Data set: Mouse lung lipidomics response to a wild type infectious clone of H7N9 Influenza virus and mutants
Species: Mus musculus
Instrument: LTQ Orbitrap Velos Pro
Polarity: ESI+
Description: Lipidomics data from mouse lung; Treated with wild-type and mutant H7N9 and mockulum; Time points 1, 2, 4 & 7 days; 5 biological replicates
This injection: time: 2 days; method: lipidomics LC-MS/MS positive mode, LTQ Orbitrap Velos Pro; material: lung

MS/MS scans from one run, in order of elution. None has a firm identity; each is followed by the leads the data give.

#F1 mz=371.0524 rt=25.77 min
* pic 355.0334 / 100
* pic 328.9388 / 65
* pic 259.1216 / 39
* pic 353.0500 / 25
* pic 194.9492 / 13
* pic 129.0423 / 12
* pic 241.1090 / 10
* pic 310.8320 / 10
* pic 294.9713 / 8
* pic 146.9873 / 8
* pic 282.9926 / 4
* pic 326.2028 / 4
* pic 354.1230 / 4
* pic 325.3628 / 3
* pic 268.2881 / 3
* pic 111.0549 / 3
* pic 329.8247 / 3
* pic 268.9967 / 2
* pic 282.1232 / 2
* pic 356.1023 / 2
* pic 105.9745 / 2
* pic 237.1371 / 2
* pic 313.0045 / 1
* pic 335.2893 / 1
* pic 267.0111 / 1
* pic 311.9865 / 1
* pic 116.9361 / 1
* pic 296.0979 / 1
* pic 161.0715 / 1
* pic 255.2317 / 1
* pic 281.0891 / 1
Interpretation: Likely metal adduct ion. A better scan would help confirm this.

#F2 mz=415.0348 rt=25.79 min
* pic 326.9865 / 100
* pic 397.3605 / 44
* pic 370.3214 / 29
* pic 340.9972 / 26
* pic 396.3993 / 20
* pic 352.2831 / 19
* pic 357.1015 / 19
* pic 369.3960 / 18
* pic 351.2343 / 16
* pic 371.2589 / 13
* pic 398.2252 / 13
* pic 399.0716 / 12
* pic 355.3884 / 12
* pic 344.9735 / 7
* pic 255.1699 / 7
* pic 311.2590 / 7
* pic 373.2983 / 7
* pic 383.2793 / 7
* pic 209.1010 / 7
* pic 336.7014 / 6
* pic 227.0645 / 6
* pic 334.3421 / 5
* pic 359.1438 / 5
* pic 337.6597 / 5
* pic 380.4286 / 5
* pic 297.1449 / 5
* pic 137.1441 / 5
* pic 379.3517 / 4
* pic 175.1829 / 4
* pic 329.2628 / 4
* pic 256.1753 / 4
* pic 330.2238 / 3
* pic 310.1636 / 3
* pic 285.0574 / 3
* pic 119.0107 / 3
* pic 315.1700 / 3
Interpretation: Likely inorganic or metal-containing ion. A better scan would help confirm this.

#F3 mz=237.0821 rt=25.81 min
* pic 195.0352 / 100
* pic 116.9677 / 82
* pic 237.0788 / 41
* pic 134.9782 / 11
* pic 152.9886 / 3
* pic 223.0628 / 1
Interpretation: Probably not a sample metabolite as such: calcium adduct ion, CaC8H21O3S+.

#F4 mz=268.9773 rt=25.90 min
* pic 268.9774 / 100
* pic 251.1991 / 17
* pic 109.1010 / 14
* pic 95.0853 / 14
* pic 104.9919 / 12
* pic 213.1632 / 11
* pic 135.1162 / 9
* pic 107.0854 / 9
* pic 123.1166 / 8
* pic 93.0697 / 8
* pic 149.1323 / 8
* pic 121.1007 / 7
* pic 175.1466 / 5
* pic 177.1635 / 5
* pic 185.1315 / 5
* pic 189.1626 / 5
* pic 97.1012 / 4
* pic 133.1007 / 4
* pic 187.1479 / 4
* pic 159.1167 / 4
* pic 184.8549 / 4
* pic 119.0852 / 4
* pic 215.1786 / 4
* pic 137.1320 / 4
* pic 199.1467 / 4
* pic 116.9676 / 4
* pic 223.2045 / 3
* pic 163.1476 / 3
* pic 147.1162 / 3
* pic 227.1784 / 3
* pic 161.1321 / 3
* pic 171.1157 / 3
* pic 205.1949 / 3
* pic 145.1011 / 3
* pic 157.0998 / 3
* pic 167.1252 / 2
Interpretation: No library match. No formula scored well.

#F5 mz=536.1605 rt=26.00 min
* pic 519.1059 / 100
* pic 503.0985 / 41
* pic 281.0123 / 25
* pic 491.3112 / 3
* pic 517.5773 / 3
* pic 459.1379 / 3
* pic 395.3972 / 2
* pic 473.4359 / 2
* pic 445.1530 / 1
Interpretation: Likely siloxane background ion. A better scan would help confirm this.

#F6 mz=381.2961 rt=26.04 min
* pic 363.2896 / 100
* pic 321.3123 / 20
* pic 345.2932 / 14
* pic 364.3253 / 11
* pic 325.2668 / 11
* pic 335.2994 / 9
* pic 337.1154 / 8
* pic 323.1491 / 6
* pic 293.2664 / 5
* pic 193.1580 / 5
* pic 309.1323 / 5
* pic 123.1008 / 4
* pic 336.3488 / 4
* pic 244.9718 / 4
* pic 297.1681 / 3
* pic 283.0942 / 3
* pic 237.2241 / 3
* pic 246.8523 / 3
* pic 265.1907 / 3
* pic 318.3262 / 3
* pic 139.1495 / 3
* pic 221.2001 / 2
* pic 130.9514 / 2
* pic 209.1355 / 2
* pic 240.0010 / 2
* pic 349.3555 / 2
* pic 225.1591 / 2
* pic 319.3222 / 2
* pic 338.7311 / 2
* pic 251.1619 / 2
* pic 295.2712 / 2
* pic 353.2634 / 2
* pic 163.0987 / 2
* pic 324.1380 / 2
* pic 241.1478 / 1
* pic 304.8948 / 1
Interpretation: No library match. Formula candidates: C23H41O4+, score 0.10.

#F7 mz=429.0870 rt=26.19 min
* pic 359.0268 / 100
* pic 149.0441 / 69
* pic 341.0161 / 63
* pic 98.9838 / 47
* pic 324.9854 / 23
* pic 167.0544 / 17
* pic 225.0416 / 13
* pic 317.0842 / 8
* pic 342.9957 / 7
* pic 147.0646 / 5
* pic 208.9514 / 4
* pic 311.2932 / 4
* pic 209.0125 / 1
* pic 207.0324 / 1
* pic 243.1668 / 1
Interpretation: Likely siloxane background ion.

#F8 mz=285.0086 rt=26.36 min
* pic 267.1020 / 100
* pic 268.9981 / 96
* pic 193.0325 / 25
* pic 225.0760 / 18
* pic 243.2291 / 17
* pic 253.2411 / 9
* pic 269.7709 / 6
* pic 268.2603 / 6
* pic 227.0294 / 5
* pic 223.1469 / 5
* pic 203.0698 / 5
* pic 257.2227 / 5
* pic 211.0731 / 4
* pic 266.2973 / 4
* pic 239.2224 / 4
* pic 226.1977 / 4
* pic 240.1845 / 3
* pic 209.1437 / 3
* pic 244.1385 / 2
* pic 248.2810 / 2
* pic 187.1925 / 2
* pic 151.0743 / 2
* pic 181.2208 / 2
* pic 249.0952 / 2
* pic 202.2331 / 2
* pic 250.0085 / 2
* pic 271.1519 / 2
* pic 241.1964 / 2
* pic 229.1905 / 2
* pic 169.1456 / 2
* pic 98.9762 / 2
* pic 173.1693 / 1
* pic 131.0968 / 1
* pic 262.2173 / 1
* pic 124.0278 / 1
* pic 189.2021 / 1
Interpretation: Likely inorganic or metal-containing ion. A better scan would help confirm this.

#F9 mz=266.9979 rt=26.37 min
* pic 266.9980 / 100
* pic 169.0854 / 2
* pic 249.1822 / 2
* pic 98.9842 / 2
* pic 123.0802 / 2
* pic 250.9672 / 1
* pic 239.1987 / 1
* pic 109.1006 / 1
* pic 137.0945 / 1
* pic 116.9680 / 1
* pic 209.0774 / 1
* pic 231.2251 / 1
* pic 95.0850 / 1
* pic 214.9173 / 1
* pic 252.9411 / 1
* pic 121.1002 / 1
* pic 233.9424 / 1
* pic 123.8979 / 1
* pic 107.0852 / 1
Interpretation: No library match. No formula scored well.

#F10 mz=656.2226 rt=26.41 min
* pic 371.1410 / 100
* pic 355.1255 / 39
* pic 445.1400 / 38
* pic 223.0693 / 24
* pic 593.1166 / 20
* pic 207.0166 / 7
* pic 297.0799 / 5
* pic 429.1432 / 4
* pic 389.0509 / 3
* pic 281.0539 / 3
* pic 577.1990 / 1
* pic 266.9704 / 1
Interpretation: Likely siloxane background ion. A better scan would help confirm this.

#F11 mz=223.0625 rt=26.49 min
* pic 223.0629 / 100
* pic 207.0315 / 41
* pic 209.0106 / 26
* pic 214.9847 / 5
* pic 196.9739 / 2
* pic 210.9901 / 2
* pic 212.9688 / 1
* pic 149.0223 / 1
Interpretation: Likely siloxane background ion.

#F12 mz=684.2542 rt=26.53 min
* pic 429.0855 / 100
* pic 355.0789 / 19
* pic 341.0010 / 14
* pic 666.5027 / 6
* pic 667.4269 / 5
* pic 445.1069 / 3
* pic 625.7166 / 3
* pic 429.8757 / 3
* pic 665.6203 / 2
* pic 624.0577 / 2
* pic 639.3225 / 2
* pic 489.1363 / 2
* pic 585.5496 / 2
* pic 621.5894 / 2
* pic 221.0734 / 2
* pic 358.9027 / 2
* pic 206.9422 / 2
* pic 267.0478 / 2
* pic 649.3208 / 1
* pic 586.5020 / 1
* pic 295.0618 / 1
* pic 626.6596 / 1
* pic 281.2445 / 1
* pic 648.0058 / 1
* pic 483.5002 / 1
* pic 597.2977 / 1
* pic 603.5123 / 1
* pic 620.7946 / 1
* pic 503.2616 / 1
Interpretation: Likely siloxane background ion. A better scan would help confirm this.

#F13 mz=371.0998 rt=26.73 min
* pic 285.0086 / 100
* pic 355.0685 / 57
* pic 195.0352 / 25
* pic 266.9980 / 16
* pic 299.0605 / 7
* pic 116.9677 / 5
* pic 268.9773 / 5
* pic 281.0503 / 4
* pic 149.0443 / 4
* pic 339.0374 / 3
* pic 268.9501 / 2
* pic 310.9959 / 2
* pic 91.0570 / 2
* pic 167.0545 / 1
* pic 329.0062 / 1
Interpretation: Likely siloxane background ion.

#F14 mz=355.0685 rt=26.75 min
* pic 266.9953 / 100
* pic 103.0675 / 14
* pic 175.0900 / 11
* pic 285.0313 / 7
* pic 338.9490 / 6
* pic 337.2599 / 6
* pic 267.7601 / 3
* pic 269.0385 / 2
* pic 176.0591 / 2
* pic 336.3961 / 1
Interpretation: Likely siloxane background ion. A better scan would help confirm this.

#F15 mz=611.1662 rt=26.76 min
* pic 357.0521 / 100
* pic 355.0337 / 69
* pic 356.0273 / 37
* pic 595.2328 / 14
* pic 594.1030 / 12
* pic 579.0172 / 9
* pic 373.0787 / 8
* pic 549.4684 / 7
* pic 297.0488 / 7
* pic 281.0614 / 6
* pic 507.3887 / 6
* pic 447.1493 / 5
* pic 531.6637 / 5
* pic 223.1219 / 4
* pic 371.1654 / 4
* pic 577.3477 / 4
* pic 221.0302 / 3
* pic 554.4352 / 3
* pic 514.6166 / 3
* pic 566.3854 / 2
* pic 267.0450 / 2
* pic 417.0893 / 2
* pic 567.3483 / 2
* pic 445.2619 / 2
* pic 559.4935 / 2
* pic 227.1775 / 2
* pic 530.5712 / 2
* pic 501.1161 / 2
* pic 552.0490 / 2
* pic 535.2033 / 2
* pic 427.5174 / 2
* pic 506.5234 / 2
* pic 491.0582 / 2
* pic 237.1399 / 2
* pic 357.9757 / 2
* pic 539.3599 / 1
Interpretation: Likely siloxane background ion. A better scan would help confirm this.

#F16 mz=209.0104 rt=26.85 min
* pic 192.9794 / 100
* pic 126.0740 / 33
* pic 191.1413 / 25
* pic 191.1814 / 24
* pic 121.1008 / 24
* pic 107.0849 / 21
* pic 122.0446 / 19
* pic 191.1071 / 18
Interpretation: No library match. No formula scored well.
